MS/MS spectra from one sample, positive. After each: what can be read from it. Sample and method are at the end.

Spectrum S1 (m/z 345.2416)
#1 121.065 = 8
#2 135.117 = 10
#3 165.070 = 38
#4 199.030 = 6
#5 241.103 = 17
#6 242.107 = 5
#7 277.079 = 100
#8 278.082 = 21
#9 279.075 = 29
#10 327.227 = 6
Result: Ion formula probably C22H33O3+. This scan alone may not settle the call. Much of the strong signal is not assigned to this ion. It comes off at 266 s.

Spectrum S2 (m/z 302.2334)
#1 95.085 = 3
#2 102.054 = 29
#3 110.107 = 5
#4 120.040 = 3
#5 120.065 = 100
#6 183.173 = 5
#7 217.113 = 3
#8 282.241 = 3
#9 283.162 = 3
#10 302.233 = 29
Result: Likely formula C16H31NO4 ([M+H]+, ion C16H32NO4+). This scan alone may not settle the call. It comes off at 320 s.
Possible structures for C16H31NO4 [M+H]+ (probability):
- Thr-C12:0, CCCCCCCCCCCC(=O)NC(C(=O)O)C(C)O, p=0.35
- none of these, p=0.65
Assigned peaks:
- 120.065 C4H10NO3+

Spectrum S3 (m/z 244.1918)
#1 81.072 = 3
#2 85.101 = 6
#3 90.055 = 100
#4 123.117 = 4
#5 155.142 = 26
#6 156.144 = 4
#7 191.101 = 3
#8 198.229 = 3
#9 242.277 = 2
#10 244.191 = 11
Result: Tentatively Ala-C10:0, CCCCCCCCCC(=O)NC(C)C(=O)O or a related isomer (C13H25NO3, [M+H]+). This scan alone may not settle the call. It comes off at 294 s.
Possible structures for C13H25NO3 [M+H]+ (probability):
- Ala-C10:0, CCCCCCCCCC(=O)NC(C)C(=O)O, p=0.22
- none of these, p=0.78
Assigned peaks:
- 85.101 C6H13+
- 90.055 C3H8NO2+
- 244.191 C13H26NO3+ precursor

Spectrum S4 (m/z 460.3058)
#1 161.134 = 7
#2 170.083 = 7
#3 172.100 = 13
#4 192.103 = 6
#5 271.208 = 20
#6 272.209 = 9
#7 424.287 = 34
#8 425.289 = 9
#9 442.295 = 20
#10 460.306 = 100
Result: Composition C27H42NO5+; not identified further. This scan alone may not settle the call. It comes off at 250 s.

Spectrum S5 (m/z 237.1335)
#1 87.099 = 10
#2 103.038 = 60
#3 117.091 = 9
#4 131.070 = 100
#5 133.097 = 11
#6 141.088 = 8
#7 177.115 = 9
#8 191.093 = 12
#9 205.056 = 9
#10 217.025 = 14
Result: Likely formula C10H20O6 ([M+H]+, ion C10H21O6+). It comes off at 149 s.

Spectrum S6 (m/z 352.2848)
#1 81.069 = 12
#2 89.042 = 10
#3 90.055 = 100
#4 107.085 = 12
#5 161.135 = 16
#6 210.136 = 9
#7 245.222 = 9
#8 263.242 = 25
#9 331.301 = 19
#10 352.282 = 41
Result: Tentatively the lipid FA 18:2 amide of alanine (C21H37NO3, [M+H]+). It comes off at 403 s.
Assigned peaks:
- 90.055 C3H8NO2+
- 107.085 C8H11+
- 352.282 C21H38NO3+ precursor

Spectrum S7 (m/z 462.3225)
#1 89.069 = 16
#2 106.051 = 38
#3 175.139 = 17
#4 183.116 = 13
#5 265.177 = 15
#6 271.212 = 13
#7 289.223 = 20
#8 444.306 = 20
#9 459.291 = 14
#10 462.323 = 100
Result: Ion formula probably C27H44NO5+. It comes off at 319 s.

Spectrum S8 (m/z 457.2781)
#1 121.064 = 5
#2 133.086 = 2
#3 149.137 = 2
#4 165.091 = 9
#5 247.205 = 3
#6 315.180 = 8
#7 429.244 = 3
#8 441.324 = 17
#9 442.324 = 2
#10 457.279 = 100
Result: Ion formula probably C22H42NaO8+. This scan alone may not settle the call. It comes off at 386 s.
Assigned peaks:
- 121.064 C8H9O+
- 165.091 C10H13O2+
- 247.205 C17H27O+
- 315.180 C16H27O6+
- 457.279 C22H42NaO8+ precursor

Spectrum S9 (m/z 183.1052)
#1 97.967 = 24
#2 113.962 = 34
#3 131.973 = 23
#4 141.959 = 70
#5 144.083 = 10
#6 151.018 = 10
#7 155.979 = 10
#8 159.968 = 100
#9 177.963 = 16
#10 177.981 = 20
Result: Likely inorganic or metal-containing ion. It comes off at 94 s.

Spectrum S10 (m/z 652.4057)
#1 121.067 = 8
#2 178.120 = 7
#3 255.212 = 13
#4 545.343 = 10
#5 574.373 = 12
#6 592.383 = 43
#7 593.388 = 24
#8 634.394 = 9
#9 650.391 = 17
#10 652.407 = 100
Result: Ion formula probably C35H58NO10+. This scan alone may not settle the call. It comes off at 201 s.

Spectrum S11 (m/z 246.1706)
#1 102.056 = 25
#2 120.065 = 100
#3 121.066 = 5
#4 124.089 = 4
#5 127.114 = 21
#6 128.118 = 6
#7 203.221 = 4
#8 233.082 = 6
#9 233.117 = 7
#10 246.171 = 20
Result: Ion formula probably C12H24NO4+. Another ion of the same compound would help confirm this. It comes off at 230 s.

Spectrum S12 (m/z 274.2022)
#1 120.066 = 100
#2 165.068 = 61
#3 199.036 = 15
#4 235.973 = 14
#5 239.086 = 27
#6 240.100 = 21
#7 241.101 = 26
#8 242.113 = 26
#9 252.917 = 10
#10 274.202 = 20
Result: Likely formula C14H27NO4 ([M+H]+, ion C14H28NO4+). Much of the strong signal is not assigned to this ion. It comes off at 277 s.

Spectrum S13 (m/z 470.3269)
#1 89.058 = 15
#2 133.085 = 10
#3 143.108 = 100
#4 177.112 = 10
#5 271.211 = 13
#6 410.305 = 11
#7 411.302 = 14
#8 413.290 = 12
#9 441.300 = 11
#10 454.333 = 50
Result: Ion formula probably C29H44NO4+. It comes off at 257 s.
Assigned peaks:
- 143.108 C8H15O2+
- 410.305 C27H40NO2+ (C2H4O2 lost)
- 441.300 C28H41O4+ (CH3N lost)

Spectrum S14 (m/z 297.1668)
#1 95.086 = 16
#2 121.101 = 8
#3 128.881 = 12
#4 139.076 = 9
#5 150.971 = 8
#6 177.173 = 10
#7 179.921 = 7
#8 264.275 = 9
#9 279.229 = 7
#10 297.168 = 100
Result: By mass alone: 121.101 C9H13+, 95.086 C7H11+. No confident formula. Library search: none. It comes off at 350 s.

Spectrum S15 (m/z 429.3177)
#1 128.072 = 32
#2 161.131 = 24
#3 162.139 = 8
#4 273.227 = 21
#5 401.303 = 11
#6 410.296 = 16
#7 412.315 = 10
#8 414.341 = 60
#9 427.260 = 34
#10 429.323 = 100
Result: No confident formula. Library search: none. It comes off at 246 s.

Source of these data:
Species: Homo sapiens
MS platform: maXis impact HD
Sample: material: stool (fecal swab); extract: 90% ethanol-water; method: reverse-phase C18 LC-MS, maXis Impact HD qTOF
Title: American Gut Phase 1 - Metabolomics
